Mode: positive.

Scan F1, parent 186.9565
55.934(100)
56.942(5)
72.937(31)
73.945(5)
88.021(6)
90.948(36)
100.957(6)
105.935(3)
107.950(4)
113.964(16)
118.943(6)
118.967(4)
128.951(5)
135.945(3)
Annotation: Likely inorganic or metal-containing ion. Elutes at 198 s.

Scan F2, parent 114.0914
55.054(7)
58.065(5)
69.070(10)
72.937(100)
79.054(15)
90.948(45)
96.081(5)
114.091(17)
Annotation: Ion formula C6H12NO+; adduct and structure open. Some main peaks are unassigned, so the spectrum may be mixed. Elutes at 198 s.

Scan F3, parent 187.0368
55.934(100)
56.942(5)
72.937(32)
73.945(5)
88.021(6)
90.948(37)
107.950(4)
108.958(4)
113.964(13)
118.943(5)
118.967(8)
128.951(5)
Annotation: Likely inorganic or metal-containing ion. Elutes at 198 s.

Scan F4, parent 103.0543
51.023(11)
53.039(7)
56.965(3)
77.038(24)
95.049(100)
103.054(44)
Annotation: Ion formula C8H7+; adduct and structure open. Some main peaks are unassigned, so the spectrum may be mixed. Elutes at 200 s.

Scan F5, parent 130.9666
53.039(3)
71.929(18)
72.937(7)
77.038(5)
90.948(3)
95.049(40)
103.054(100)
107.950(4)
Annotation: Likely inorganic or metal-containing ion. This scan alone may not settle the call. Elutes at 200 s.

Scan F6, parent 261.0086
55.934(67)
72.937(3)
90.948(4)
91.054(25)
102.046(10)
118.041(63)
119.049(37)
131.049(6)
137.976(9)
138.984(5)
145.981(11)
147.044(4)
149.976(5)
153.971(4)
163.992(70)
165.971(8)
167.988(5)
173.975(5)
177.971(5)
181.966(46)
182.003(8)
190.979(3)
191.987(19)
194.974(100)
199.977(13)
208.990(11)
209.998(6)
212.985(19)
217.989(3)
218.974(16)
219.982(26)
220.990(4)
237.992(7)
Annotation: Likely inorganic or metal-containing ion. Elutes at 200 s.

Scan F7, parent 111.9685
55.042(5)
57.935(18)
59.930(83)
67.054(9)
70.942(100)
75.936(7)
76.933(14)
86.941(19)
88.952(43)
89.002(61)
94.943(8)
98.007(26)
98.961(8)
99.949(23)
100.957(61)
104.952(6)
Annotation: Likely inorganic or metal-containing ion. Elutes at 198 s.

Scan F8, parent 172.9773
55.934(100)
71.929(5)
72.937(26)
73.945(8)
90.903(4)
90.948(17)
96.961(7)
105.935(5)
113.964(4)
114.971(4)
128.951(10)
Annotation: Likely inorganic or metal-containing ion. Elutes at 198 s.

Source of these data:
Species: Piper
Acquired on: Orbitrap ID-X
Preparation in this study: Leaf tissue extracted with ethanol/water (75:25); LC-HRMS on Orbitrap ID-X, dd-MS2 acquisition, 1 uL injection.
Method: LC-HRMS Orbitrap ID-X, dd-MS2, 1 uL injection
Material: leaf
Extract: ethanol/water 75:25
Project: Piper Plants LC-HRMS Screening
MassIVE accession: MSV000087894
